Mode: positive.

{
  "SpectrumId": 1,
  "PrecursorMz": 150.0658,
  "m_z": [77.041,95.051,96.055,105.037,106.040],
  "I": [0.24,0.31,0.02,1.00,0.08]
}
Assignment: C7H8N3O+; most likely C7H7N3O as [M+H]+. No structure assigned. Some main peaks are unassigned, so the spectrum may be mixed. Eluted at 222 s.

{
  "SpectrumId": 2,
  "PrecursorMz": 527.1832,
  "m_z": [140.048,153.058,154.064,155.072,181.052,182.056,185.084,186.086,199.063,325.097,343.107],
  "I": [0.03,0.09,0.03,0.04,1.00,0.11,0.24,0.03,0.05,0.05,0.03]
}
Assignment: Tentatively COc1cc(C(=O)OCC2OC(Oc3cc(OC)c(OC)c(OC)c3)C(O)C(O)C2O)cc(OC)c1O or a related isomer (C24H30O13, [M+H]+). Likely class: Tannins. Eluted at 225 s.
Possible structures for C24H30O13 [M+H]+ (probability): COc1cc(C(=O)OCC2OC(Oc3cc(OC)c(OC)c(OC)c3)C(O)C(O)C2O)cc(OC)c1O 0.12; COc1cc(OC)c(OC2OC(COC(=O)c3cc(OC)c(O)c(OC)c3)C(O)C(O)C2O)c(OC)c1 (in silico) 0.04; not listed 0.84
Annotated peaks: 199.063 C9H11O5+; 181.052 C9H9O4+

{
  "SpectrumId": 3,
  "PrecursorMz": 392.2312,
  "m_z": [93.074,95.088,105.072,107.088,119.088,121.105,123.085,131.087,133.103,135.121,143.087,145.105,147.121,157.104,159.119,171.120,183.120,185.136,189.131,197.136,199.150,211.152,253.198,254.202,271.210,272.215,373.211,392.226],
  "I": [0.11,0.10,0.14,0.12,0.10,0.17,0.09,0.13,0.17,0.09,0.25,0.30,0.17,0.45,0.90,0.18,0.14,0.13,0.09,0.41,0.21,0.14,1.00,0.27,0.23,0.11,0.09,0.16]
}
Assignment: By mass alone: 143.087 C11H11+, 131.087 C10H11+, 107.088 C8H11+. No confident formula. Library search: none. Eluted at 243 s.

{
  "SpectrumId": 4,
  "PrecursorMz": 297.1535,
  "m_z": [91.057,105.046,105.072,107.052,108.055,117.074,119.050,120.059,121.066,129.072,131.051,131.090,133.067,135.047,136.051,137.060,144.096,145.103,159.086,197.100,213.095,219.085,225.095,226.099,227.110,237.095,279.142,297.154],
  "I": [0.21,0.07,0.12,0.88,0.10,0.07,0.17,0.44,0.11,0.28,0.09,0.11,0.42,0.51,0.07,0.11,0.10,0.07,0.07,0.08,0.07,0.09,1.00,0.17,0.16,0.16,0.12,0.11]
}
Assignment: Reads as metal adduct ion. This scan alone may not settle the call. Eluted at 248 s.

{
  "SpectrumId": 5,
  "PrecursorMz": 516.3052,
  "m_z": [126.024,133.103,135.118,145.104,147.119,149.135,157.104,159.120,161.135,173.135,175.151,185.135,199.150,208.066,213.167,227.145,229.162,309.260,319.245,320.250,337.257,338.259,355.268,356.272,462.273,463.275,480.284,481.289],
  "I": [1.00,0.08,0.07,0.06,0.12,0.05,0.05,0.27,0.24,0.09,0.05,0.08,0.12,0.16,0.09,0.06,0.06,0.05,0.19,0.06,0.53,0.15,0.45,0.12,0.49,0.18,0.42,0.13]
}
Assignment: Likely taurohyocholic acid, CC(CCC(=O)NCCS(=O)(=O)O)C1CCC2C3C(O)C(O)C4CC(O)CCC4(C)C3CCC12C (C26H45NO7S, [M+H]+). Likely class: Steroids and steroid derivatives. Eluted at 254 s.
Possible structures for C26H45NO7S [M+H]+ (probability): taurohyocholic acid, CC(CCC(=O)NCCS(=O)(=O)O)C1CCC2C3C(O)C(O)C4CC(O)CCC4(C)C3CCC12C 0.74; not listed 0.26
Annotated peaks: 480.284 C26H42NO5S+ loss of 2 H2O; 462.273 C26H40NO4S+ loss of 3 H2O; 309.260 C23H33+; 227.145 C16H19O+; 208.066 C7H14NO4S+; 199.150 C15H19+; 185.135 C14H17+; 175.151 C13H19+; 173.135 C13H17+; 159.120 C9H19S+; 157.104 C9H17S+; 145.104 C8H17S+; 135.118 C10H15+; 133.103 C10H13+; 126.024 C2H8NO3S+

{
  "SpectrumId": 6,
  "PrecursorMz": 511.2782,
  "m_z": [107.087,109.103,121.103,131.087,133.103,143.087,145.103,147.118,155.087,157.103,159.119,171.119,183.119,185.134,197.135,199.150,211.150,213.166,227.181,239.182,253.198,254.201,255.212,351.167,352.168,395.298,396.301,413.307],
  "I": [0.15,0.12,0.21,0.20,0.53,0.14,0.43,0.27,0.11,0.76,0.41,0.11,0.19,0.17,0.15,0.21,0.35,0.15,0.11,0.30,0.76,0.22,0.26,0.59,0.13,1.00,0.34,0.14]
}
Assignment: C27H43O7S+; most likely C27H42O7S as [M+H]+. No structure assigned. Likely class: Steroids and steroid derivatives. Eluted at 268 s.
Annotated peaks: 413.307 C27H41O3+ loss of H2O4S; 395.298 C24H43O2S+; 351.167 C19H27O4S+; 255.212 C19H27+; 239.182 C18H23+; 227.181 C17H23+; 211.150 C16H19+; 199.150 C15H19+; 185.134 C14H17+; 183.119 C14H15+; 171.119 C13H15+; 159.119 C12H15+; 157.103 C12H13+; 155.087 C12H11+; 147.118 C11H15+; 145.103 C11H13+; 143.087 C11H11+; 133.103 C10H13+; 131.087 C10H11+; 121.103 C9H13+; 109.103 C8H13+; 107.087 C8H11+

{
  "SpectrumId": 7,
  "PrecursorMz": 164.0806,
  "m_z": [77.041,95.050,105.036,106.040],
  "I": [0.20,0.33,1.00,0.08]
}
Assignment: Ion formula probably C10H11O2+. The selected precursor is its M+1 isotope peak. Eluted at 271 s.

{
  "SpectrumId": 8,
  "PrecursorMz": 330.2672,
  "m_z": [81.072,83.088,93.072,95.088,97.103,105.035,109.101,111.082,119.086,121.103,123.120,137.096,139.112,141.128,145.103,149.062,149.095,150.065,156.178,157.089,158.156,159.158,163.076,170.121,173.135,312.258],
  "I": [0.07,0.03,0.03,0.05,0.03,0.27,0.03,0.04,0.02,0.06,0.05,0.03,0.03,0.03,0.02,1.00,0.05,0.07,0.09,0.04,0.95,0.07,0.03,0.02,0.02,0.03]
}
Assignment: C18H36NO4+; most likely C18H35NO4 as [M+H]+. No structure assigned. This scan alone may not settle the call. Eluted at 273 s.
Annotated peaks: 158.156 C9H20NO+; 149.062 C9H9O2+; 105.035 C7H5O+; 81.072 C6H9+

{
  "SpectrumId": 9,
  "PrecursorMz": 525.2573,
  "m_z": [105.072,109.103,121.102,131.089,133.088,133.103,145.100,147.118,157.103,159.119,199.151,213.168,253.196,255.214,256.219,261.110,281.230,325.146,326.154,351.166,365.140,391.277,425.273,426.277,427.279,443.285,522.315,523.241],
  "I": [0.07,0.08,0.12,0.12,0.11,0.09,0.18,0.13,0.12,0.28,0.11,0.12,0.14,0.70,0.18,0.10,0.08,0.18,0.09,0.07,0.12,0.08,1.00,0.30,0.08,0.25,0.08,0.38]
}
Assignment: By mass alone: 157.103 C12H13+, 147.118 C11H15+, 109.103 C8H13+. No confident formula. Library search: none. Eluted at 273 s.

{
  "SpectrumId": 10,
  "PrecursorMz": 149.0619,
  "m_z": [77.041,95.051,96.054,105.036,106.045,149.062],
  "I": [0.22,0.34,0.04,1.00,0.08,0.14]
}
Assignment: Ion formula probably C9H9O2+. This scan alone may not settle the call. Some main peaks are unassigned, so the spectrum may be mixed. Eluted at 274 s.

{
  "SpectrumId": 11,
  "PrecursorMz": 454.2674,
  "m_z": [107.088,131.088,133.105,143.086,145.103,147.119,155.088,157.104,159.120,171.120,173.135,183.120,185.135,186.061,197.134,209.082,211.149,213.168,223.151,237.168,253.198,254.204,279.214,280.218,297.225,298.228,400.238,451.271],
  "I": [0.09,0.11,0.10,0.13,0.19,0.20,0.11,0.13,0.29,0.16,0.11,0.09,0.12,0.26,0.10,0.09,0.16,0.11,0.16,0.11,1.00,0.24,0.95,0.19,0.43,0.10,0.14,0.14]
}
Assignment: Ion formula probably C24H40NO5S+. This scan alone may not settle the call. Eluted at 276 s.
Annotated peaks: 237.168 C15H25S+; 213.168 C13H25S+; 211.149 C16H19+; 209.082 C11H13O4+; 197.134 C15H17+; 186.061 C8H12NO2S+; 185.135 C14H17+; 173.135 C13H17+; 171.120 C10H19S+; 159.120 C9H19S+; 157.104 C12H13+; 155.088 C12H11+; 147.119 C11H15+; 145.103 C11H13+; 143.086 C11H11+; 133.105 C7H17S+; 131.088 C10H11+; 107.088 C8H11+

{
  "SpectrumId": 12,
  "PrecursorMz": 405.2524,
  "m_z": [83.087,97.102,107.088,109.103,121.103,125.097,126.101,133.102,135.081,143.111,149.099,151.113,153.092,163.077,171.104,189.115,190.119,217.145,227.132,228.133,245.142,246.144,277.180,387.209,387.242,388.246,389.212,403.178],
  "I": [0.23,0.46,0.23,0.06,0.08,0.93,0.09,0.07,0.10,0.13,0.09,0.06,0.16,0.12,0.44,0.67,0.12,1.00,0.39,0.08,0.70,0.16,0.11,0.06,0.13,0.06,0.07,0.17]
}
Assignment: Ion formula probably C20H37O8+. Eluted at 279 s.
Annotated peaks: 387.242 C20H35O7+ loss of H2O; 277.180 C17H25O3+; 245.142 C12H21O5+; 217.145 C11H21O4+; 189.115 C9H17O4+; 163.077 C10H11O2+; 153.092 C9H13O2+; 151.113 C10H15O+; 135.081 C9H11O+; 133.102 C10H13+; 125.097 C8H13O+; 121.103 C9H13+; 109.103 C8H13+; 97.102 C7H13+; 83.087 C6H11+

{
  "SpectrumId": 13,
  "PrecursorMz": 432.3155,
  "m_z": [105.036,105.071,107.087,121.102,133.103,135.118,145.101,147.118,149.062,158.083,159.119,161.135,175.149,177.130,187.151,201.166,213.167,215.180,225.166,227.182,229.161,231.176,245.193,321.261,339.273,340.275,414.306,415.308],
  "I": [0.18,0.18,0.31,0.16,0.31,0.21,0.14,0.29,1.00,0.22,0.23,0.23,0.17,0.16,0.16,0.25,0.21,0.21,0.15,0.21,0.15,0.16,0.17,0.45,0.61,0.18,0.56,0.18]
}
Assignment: [M+H-H2O]+ of C26H43NO5; best candidate, uncertain: glycodeoxycholic acid, CC(CCC(=O)NCC(=O)O)C1CCC2C3CCC4CC(O)CCC4(C)C3CC(O)C12C. Likely class: Steroids and steroid derivatives. Eluted at 285 s.
Possible structures for C26H43NO5 [M+H-H2O]+ (probability): glycodeoxycholic acid, CC(CCC(=O)NCC(=O)O)C1CCC2C3CCC4CC(O)CCC4(C)C3CC(O)C12C 0.57; Glycoursodeoxycholic acid, CC(CCC(=O)NCC(=O)O)C1CCC2C3C(O)CC4CC(O)CCC4(C)C3CCC12C 0.07; not listed 0.36
Annotated peaks: 414.306 C26H40NO3+ loss of H2O; 339.273 C24H35O+ loss of C2H7NO3; 321.261 C24H33+; 245.193 C17H25O+; 231.176 C16H23O+; 229.161 C16H21O+; 227.182 C17H23+; 225.166 C17H21+; 215.180 C16H23+; 213.167 C16H21+; 201.166 C15H21+; 187.151 C14H19+; 177.130 C12H17O+; 175.149 C13H19+; 161.135 C12H17+; 159.119 C12H15+; 158.083 C7H12NO3+; 149.062 C9H9O2+; 147.118 C11H15+; 145.101 C11H13+; 135.118 C10H15+; 133.103 C10H13+; 121.102 C9H13+; 107.087 C8H11+; 105.071 C8H9+

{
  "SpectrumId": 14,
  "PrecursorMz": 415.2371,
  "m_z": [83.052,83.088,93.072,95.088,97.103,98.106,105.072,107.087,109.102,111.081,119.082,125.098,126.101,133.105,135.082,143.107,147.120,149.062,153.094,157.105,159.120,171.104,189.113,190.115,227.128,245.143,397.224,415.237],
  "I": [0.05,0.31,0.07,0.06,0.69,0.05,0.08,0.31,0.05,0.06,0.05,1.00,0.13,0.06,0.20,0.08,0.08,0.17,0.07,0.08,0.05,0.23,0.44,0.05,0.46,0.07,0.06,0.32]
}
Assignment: Ion formula probably C21H35O8+. Eluted at 289 s.
Annotated peaks: 415.237 precursor; 397.224 C21H33O7+ loss of H2O; 227.128 C12H19O4+; 189.113 C9H17O4+; 171.104 C9H15O3+; 149.062 C9H9O2+; 143.107 C8H15O2+; 135.082 C9H11O+; 125.098 C8H13O+; 111.081 C7H11O+; 109.102 C8H13+; 107.087 C8H11+; 97.103 C7H13+; 93.072 C7H9+

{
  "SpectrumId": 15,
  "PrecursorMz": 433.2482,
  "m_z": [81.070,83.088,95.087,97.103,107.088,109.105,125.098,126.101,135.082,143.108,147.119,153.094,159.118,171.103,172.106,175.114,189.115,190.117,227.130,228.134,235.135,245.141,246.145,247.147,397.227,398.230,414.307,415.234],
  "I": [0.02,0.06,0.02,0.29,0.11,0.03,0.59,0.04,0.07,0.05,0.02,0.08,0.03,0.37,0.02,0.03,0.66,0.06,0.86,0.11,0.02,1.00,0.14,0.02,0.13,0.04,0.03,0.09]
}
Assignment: Probably not a sample metabolite as such: magnesium adduct ion, MgC18H39N3O5S+. Eluted at 289 s.

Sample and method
Sample origin: Homo sapiens
Instrument: maXis
Preparation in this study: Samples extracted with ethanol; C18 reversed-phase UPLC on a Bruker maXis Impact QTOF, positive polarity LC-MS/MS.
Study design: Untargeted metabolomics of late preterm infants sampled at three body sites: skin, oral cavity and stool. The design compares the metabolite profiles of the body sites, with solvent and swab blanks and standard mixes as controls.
Clinical group: healthy late preterm infant
Material: feces
Method: C18 RP-UPLC maXis Impact positive mode
Keywords: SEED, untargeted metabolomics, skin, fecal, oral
